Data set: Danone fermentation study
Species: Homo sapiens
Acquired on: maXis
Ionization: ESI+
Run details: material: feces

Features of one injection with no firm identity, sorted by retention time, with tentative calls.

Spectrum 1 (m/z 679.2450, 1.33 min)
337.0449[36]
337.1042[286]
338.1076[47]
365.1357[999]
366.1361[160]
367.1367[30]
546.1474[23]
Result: Ion formula probably C35H35N8O5S+. A better scan would help confirm this.
Possible structures for C35H34N8O5S [M+H]+ (probability): [C-]#[N+]C(=Cc1cc2c(s1)-c1ccc(N(C)CCOC(=O)NCc3ccc(COc4nc(N)nc5nc[nH]c45)cc3)cc1C2(C)C)C(=O)OC, p=0.19; COC(=O)C(C#N)=Cc1cc2c(s1)-c1ccc(N(C)CCOC(=O)NCc3ccc(COc4nc(N)nc5nc[nH]c45)cc3)cc1C2(C)C, p=0.11; none of these, p=0.70

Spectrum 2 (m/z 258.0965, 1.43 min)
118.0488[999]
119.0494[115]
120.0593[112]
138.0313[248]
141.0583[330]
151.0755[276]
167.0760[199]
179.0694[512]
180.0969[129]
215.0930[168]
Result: C11H16NO6+; most likely C11H15NO6 as [M+H]+. No structure assigned.
Peaks: 118.0488 C4H8NO3+; 138.0313 C7H6O3+•; 151.0755 C9H11O2+; 179.0694 C10H11O3+ (loss of CH5NO3)
Possible structures for C11H15NO6 [M+H]+ (probability): [2-hydroxy-3-(4-hydroxy-2-methoxyphenoxy)propyl] carbamate, COc1cc(O)ccc1OCC(O)COC(N)=O, p=0.32; COc1c(O)cccc1OCC(O)COC(N)=O (in silico), p=0.05; none of these, p=0.63

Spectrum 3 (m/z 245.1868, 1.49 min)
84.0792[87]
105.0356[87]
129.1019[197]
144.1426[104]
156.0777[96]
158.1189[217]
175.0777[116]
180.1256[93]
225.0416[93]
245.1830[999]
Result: Small ions: 129.1019 C6H13N2O+.
